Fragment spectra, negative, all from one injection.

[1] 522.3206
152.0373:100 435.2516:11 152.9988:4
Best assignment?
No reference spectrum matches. Formula candidates: C25H49NO8P-, score 0.31. Retention time: 223 s.

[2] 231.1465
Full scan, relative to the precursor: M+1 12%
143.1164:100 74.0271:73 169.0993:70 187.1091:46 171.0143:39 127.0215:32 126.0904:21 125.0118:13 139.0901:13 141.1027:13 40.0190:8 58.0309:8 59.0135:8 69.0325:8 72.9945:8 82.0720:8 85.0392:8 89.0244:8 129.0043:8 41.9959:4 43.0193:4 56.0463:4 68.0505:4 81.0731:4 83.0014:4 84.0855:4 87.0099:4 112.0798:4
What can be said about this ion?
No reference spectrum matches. No confident formula. Low-mass fragments fit 139.0901 C7H11N2O-, 58.0309 C2H4NO-, 40.0190 C2H2N-. Retention time: 223 s.

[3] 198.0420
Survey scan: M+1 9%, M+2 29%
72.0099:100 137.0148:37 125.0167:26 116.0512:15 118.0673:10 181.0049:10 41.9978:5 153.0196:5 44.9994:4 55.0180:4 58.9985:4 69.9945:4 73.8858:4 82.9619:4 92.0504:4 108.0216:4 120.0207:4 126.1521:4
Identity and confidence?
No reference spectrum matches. No confident formula. Low-mass fragments fit 72.0099 C2H2NO2-. Retention time: 226 s.

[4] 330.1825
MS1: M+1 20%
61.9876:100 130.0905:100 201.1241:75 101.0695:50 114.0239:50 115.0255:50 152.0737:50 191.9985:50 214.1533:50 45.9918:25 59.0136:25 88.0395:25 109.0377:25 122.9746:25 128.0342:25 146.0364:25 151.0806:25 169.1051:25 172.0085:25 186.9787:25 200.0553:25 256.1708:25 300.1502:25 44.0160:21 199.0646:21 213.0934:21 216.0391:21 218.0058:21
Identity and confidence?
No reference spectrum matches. No confident formula. Low-mass fragments fit 88.0395 C3H6NO2-, 59.0136 C2H3O2-. Retention time: 226 s.

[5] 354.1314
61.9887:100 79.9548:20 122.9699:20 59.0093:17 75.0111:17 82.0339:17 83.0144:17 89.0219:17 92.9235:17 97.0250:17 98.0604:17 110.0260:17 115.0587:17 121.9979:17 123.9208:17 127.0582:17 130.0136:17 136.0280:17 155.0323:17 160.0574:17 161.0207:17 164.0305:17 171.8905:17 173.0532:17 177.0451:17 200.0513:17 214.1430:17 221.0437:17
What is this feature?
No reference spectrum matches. Formula candidates: C13H25NO8P-, score 0.35. Low-mass fragments fit 110.0260 C5H4NO2-. Retention time: 226 s.

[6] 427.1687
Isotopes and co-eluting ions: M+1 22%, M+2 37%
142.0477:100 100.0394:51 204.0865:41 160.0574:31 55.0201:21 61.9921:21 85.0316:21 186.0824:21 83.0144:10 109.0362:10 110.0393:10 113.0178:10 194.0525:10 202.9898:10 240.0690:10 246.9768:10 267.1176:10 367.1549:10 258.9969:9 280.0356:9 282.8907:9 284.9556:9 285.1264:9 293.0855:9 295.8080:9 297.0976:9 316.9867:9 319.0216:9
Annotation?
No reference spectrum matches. No confident formula. Precursor loses C2H4O2 to 367.1549. Low-mass fragments fit 85.0316 C4H5O2-, 55.0201 C3H3O-. Retention time: 227 s.

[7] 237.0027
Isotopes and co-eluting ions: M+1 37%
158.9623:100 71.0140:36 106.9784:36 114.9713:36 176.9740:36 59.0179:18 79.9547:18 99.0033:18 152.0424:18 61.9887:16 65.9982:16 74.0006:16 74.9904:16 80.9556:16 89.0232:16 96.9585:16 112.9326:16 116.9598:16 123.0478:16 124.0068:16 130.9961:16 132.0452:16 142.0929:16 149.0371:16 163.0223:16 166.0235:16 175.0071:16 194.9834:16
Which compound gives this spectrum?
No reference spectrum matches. No confident formula. Low-mass fragments fit 71.0140 C3H3O2-. Retention time: 228 s.

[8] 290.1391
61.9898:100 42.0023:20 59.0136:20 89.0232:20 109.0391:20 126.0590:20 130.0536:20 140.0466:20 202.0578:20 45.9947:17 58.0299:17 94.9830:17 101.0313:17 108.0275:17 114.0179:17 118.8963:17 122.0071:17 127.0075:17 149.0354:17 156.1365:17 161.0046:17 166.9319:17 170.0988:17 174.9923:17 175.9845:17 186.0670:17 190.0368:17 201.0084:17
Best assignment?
Tentative composition C16H20NO4-. Much of the strong signal is not assigned to this ion. Retention time: 228 s.

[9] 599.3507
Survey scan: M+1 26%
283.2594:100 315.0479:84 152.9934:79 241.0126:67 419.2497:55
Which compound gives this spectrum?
A weak lead: LPI O-19:0, C28H57O11P, [M-H]-. Retention time: 229 s.

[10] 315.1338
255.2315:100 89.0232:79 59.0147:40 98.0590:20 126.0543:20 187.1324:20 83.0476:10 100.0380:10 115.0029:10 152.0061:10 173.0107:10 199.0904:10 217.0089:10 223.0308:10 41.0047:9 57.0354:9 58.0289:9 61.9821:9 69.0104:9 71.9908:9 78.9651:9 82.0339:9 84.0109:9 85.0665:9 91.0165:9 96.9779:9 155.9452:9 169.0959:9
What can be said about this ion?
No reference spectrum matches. No confident formula. Low-mass fragments fit 84.0109 C3H2NO2-, 69.0104 C2HN2O-, 59.0147 C2H3O2-, 58.0289 C2H4NO-, 57.0354 C3H5O-, 41.0047 C2HO-. Retention time: 231 s.

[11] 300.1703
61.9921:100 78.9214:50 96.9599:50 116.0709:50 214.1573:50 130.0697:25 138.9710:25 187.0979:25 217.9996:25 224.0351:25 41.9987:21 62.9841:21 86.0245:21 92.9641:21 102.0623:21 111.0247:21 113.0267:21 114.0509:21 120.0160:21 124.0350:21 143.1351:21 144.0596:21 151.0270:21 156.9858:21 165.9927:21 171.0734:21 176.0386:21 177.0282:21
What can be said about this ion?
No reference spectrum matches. No confident formula. Low-mass fragments fit 86.0245 C3H4NO2-. Retention time: 231 s.

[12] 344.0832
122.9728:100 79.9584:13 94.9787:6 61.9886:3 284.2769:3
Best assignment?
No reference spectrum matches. Formula candidates: C14H19ClN3O3S-, score 0.09. Retention time: 234 s.

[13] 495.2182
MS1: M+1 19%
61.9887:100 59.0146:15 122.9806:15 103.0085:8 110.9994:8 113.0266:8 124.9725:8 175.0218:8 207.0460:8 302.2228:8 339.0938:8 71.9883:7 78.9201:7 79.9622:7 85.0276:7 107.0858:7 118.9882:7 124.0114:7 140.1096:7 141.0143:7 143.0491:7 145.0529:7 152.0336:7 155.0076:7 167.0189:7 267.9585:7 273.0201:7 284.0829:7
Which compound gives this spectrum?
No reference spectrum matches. No confident formula. Low-mass fragments fit 113.0266 C5H5O3-, 59.0146 C2H3O2-. Retention time: 235 s.

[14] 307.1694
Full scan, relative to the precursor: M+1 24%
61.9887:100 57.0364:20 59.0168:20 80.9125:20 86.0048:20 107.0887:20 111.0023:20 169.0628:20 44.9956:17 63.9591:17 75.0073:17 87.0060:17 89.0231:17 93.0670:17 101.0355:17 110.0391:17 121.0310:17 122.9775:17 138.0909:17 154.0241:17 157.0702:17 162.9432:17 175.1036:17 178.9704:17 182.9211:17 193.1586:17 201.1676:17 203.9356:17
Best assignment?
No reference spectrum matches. No confident formula. Low-mass fragments fit 107.0887 C8H11-, 101.0355 C3H5N2O2-, 57.0364 C3H5O-. Retention time: 236 s.

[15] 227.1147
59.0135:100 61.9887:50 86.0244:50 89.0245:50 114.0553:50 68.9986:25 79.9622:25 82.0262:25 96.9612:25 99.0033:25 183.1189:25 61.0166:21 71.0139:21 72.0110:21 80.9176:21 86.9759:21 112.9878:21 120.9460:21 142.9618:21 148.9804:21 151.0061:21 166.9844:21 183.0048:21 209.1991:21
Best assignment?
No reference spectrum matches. Formula candidates: C9H15N4O3-, score 0.11. Low-mass fragments fit 86.0244 C3H4NO2-, 72.0110 C2H2NO2-. Retention time: 237 s.

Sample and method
Species: Haliotis discus hannai
Instrument: ABI Sciex 5600 TripleTOF
Preparation in this study: Hepatopancreas of three pooled abalones ground in liquid nitrogen, extracted with methanol:acetonitrile:water 2:2:1, dried and reconstituted; HILIC UHPLC (BEH Amide) on TripleTOF 6600, positive and negative mode.
Acclimation: 30 °C for 62 days
Material: hepatopancreas
Treatment: 31 °C acute heat for 3 hours
Method: negative ion mode, HILIC
Sample metadata: chromatography: HILIC; Acquity UPLC BEH Amide (100 x 2.1mm, 1.7µm)
Title: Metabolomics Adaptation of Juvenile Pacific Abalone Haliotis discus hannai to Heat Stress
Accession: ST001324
